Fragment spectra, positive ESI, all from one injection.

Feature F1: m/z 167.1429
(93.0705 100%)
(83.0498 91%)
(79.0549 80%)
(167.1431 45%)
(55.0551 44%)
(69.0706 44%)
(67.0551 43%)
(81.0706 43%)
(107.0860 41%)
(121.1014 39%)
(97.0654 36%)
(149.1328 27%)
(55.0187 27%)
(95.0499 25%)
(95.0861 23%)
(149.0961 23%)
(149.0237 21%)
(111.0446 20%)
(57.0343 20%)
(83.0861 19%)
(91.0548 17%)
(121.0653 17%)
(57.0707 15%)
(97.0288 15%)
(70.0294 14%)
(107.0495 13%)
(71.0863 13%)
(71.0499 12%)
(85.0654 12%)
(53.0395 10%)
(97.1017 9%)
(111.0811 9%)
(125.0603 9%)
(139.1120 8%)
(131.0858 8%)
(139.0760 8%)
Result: Likely formula C11H18O ([M+H]+, ion C11H19O+). (p = 0.75). Eluted at 7 s.
Ranked candidates for C11H18O [M+H]+: 2,4-Undecadienal, CCCCCCC=CC=CC=O 0.43 | undec-4-en-1-yn-3-ol, C#CC(O)C=CCCCCCC 0.11 | other 0.46
Peaks: m/z 53.0395 C4H5+ | m/z 55.0187 C3H3O+ | m/z 55.0551 C4H7+ | m/z 57.0343 C3H5O+ | m/z 57.0707 C4H9+ | m/z 67.0551 C5H7+ | m/z 69.0706 C5H9+ | m/z 71.0499 C4H7O+ | m/z 71.0863 C5H11+ | m/z 79.0549 C6H7+ | m/z 81.0706 C6H9+ | m/z 83.0498 C5H7O+ | m/z 83.0861 C6H11+ | m/z 85.0654 C5H9O+ | m/z 91.0548 C7H7+ | m/z 93.0705 C7H9+ | m/z 95.0499 C6H7O+ | m/z 95.0861 C7H11+ | m/z 97.0654 C6H9O+ | m/z 97.1017 C7H13+ | m/z 107.0860 C8H11+ | m/z 111.0811 C7H11O+ | m/z 121.1014 C9H13+ | m/z 139.1120 C9H15O+ | m/z 149.1328 C11H17+ | m/z 167.1431 precursor

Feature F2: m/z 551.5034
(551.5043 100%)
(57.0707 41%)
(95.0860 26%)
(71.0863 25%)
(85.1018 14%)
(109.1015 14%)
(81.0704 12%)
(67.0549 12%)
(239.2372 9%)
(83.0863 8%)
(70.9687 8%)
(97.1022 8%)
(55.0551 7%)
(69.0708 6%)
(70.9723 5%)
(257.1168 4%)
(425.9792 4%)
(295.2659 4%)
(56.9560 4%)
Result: Best ion formula, uncertain: C35H67O4+. Eluted at 7 s.
Peaks: m/z 55.0551 C4H7+ | m/z 57.0707 C4H9+ | m/z 67.0549 C5H7+ | m/z 69.0708 C5H9+ | m/z 71.0863 C5H11+ | m/z 81.0704 C6H9+ | m/z 83.0863 C6H11+ | m/z 85.1018 C6H13+ | m/z 95.0860 C7H11+ | m/z 97.1022 C7H13+ | m/z 109.1015 C8H13+ | m/z 239.2372 C16H31O+ | m/z 551.5043 precursor

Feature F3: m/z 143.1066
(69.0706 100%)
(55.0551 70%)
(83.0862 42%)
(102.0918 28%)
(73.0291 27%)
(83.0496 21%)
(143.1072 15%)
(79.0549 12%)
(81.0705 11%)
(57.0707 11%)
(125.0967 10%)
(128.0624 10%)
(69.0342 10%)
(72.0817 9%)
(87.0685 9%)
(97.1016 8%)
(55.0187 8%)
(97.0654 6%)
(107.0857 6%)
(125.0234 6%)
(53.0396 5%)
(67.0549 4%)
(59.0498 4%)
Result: Likely formula C8H14O2 ([M+H]+, ion C8H15O2+). Likely class: Lactones. (p = 0.74). Eluted at 10 s.
Ranked candidates for C8H14O2 [M+H]+: gamma-Octanolactone, CCCCC1CCC(=O)O1 0.21 | CCCC1CCCC(=O)O1 0.15 | 5-butan-2-yloxolan-2-one, CCC(C)C1CCC(=O)O1 0.03 | other 0.61
Peaks: m/z 53.0396 C4H5+ | m/z 55.0187 C3H3O+ | m/z 55.0551 C4H7+ | m/z 57.0707 C4H9+ | m/z 59.0498 C3H7O+ | m/z 67.0549 C5H7+ | m/z 69.0342 C4H5O+ | m/z 69.0706 C5H9+ | m/z 73.0291 C3H5O2+ | m/z 79.0549 C6H7+ | m/z 81.0705 C6H9+ | m/z 83.0496 C5H7O+ | m/z 83.0862 C6H11+ | m/z 97.0654 C6H9O+ | m/z 97.1016 C7H13+ | m/z 107.0857 C8H11+ | m/z 125.0967 C8H13O+ | m/z 143.1072 precursor

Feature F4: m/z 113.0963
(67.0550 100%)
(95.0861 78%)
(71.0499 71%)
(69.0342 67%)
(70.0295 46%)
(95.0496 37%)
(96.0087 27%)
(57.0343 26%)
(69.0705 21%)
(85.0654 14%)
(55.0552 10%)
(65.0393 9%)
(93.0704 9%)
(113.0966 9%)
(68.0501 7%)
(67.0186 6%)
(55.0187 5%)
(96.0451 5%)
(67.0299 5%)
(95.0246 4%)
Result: Likely formula C7H12O ([M+H]+, ion C7H13O+). Likely class: Organooxygen compounds. (p = 0.87). Eluted at 11 s.
Ranked candidates for C7H12O [M+H]+: 4-Heptenal, CCC=CCCC=O 0.26 | 2-methylcyclohexanone, CC1CCCCC1=O 0.07 | 1-Hepten-3-one, C=CC(=O)CCCC 0.05 | 1,6-Heptadien-4-ol, C=CCC(O)CC=C 0.03 | other 0.59
Peaks: m/z 55.0187 C3H3O+ | m/z 55.0552 C4H7+ | m/z 57.0343 C3H5O+ | m/z 65.0393 C5H5+ | m/z 67.0550 C5H7+ | m/z 69.0342 C4H5O+ | m/z 69.0705 C5H9+ | m/z 71.0499 C4H7O+ | m/z 85.0654 C5H9O+ | m/z 95.0861 C7H11+ | m/z 113.0966 precursor

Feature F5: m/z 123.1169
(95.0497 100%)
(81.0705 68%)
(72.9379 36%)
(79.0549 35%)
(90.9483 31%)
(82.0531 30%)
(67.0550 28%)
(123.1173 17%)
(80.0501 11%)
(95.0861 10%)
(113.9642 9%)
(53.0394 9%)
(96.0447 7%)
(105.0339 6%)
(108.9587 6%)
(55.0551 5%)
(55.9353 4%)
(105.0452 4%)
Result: Best ion formula, uncertain: C9H15+. Eluted at 13 s.

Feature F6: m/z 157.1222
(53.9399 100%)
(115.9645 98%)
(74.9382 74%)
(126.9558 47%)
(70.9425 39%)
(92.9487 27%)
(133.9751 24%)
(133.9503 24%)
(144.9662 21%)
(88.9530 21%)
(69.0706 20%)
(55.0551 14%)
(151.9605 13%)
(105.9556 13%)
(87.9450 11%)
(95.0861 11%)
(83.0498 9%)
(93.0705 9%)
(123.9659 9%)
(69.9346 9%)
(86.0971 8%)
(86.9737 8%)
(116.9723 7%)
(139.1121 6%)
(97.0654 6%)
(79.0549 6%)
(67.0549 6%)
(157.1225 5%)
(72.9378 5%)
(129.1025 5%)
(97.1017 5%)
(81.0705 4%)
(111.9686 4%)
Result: Best ion formula, uncertain: C9H17O2+. Some main peaks are unassigned, so the spectrum may be mixed. Eluted at 13 s.

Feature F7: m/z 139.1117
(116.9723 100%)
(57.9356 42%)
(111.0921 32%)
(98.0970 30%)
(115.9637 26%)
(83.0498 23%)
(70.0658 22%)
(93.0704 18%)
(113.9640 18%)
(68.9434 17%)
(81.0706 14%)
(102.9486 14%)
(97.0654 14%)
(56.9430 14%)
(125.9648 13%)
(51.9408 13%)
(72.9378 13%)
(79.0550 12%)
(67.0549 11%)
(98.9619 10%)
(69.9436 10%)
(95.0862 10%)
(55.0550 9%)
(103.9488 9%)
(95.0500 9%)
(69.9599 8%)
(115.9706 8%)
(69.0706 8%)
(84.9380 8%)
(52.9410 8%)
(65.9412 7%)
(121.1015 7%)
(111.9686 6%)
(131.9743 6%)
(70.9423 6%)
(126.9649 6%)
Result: Precursor loses C3H6 to 97.0654, C2H6O to 93.0704, C4H8 to 83.0498. Low-mass fragments fit 121.1015 C9H13+, 111.0921 C6H11N2+, 98.0970 C6H12N+, 97.0654 C6H9O+, 95.0862 C7H11+, 95.0500 C6H7O+, 93.0704 C7H9+, 83.0498 C5H7O+, 81.0706 C6H9+, 79.0550 C6H7+, 70.0658 C4H8N+, 69.0706 C5H9+, 67.0549 C5H7+, 55.0550 C4H7+. Possible markers: 70.0658 (proline immonium). Eluted at 13 s.

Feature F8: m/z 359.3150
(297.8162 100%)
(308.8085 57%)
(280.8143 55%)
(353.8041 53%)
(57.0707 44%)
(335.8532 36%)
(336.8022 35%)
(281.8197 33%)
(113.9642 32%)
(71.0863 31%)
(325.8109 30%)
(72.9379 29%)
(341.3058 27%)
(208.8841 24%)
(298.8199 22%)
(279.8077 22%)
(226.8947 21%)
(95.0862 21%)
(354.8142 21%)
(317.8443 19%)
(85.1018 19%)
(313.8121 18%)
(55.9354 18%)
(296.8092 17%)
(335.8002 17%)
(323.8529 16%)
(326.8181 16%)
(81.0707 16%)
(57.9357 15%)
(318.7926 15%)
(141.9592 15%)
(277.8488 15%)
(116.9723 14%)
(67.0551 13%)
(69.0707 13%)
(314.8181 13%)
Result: The ion is C21H43O4+. Some main peaks are unassigned, so the spectrum may be mixed. Eluted at 13 s.

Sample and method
Species: Mus musculus
MS platform: Q Exactive Plus
This injection: material: lung tissue; health: influenza; latitude and longitude as deposited: 35.19 N, 97.44 W; method: C8 reverse phase, positive polarity, ddMS2, Q Exactive Plus; treatment: influenza A virus infection; extract: methanol-water then dichloromethane-methanol
Project: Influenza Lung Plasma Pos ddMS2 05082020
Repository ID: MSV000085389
